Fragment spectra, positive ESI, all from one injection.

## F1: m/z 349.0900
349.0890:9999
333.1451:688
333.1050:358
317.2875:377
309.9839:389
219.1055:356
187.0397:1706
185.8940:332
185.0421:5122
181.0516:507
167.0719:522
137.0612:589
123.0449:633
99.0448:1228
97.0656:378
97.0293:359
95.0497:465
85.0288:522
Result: [M+Na]+ of C15H18O8; a weak lead is O=C(O)C=Cc1ccccc1OC1OC(CO)C(O)C(O)C1O or something close to it. Confidence 0.51. Eluted at 1.5 min.
Ranked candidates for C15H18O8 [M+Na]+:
  O=C(O)C=Cc1ccccc1OC1OC(CO)C(O)C(O)C1O, p=19%
  O=C(C=C(O)c1ccccc1)OC1OC(CO)C(O)C(O)C1O, p=7%
  Coumaroyl Hexoside, O=C(C=Cc1ccc(O)cc1)OC1OC(CO)C(O)C(O)C1O, p=4%
  O=C(O)C=Cc1ccc(OC2OC(CO)C(O)C(O)C2O)cc1, p=3%
  something else, p=67%

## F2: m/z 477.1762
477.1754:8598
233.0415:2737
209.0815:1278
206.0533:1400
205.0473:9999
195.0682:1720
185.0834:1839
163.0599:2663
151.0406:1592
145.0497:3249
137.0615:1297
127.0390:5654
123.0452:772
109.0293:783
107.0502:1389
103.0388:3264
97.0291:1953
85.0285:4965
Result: By mass alone: 109.0293 C6H5O2+, 107.0502 C7H7O+, 103.0388 C4H7O3+, 97.0291 C5H5O2+, 85.0285 C4H5O2+. Eluted at 1.8 min.

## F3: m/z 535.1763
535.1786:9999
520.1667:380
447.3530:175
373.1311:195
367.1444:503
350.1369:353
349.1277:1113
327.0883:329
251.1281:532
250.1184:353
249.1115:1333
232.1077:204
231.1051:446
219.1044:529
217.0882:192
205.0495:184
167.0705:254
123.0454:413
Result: Ion formula probably C24H32NaO12+. Another ion of the same compound would help confirm this. Confidence 0.56. Eluted at 1.8 min.

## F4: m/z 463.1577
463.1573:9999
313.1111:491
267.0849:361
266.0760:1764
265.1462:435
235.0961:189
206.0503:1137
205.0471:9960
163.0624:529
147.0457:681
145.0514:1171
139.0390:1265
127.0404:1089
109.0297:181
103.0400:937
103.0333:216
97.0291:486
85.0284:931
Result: C21H28NaO10+; most likely C21H28O10 as [M+Na]+. No structure assigned. Confidence 0.89. Eluted at 1.5 min.
Ranked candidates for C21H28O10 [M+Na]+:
  COc1cc(C(O)C(CO)Oc2c(OC)cc(C(O)C(O)CO)cc2OC)ccc1O, p=20%
  something else, p=80%

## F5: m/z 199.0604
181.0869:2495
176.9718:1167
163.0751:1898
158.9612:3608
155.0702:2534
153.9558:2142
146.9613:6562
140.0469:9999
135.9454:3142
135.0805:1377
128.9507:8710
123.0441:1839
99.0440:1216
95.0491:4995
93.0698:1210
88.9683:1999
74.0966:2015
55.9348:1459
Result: C9H11O5+; most likely C9H10O5 as [M+H]+. No structure assigned. Some main peaks are unassigned, so the spectrum may be mixed. Eluted at 1.8 min.

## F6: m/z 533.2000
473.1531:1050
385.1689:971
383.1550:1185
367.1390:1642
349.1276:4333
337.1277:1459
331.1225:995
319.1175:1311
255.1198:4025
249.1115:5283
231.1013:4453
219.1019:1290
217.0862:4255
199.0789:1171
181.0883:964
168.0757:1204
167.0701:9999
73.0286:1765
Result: By mass alone: 73.0286 C3H5O2+. Eluted at 1.9 min.

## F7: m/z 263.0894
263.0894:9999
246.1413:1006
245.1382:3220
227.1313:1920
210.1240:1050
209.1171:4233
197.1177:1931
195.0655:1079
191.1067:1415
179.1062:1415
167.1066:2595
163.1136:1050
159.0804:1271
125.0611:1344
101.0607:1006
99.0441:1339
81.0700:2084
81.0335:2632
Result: By mass alone: 101.0607 C5H9O2+, 81.0700 C6H9+. Eluted at 1.7 min.

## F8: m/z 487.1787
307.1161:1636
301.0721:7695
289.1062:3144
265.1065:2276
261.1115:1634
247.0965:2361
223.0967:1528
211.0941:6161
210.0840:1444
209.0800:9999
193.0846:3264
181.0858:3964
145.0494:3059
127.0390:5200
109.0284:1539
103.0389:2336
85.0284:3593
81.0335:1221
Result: The ion is C22H31O12+. This scan alone may not settle the call. Confidence 0.91. Eluted at 1.9 min.

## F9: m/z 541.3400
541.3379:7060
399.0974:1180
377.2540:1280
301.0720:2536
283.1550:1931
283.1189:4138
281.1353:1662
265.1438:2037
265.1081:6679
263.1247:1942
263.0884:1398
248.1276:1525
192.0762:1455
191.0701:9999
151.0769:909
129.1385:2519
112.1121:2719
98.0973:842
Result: C30H45N4O5+; most likely C30H44N4O5 as [M+H]+. No structure assigned. This scan alone may not settle the call. Confidence 0.80. Eluted at 1.9 min.

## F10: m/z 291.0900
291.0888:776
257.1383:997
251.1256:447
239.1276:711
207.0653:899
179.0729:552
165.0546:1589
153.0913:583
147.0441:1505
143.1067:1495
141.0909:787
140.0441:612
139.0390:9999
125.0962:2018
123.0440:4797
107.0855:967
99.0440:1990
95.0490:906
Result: Candidate ion formulas, none certain: C12H19O6S+ (79% of fragment height). By mass alone: 107.0855 C8H11+. Eluted at 1.8 min.

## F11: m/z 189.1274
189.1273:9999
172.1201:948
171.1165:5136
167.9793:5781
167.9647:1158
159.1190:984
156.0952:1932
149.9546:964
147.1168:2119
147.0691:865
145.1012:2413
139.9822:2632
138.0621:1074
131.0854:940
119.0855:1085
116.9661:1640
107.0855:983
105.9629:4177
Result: Ion formula probably C13H17O+. Eluted at 1.8 min.

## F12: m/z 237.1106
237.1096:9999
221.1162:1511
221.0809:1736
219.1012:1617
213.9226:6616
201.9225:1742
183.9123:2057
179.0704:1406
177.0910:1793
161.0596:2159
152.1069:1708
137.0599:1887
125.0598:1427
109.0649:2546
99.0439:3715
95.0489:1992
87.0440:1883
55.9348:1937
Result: Losses from the precursor: H2O to 219.1012, C2H4O2 to 177.0910. By mass alone: 87.0440 C4H7O2+. Eluted at 1.9 min.

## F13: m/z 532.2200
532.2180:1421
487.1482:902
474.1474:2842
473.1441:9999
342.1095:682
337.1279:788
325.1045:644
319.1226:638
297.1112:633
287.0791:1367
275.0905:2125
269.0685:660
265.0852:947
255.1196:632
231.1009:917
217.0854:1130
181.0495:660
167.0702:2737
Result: Losses from the precursor: C3H9N to 473.1441. Eluted at 1.9 min.

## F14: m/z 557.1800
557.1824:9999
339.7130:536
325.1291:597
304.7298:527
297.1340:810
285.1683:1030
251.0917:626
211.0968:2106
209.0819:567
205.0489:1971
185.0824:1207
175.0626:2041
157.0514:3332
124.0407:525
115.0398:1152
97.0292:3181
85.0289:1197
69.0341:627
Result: By mass alone: 97.0292 C5H5O2+, 85.0289 C4H5O2+. Eluted at 1.5 min.

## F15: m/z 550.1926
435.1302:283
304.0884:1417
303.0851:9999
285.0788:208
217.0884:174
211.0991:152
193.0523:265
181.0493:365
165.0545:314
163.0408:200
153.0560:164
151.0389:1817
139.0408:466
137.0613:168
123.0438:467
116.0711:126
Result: Candidate ion formulas, none certain: C26H32NO12+ (97% of fragment height). Eluted at 1.5 min.

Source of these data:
Species: Homo sapiens
Acquired on: Q Exactive
Preparation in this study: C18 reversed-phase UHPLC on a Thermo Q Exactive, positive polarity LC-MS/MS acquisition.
Material: feces
Method: C18 RP-UHPLC, positive mode, Q Exactive
Title: ONR HumanStudy
Keywords: Sleep
Repository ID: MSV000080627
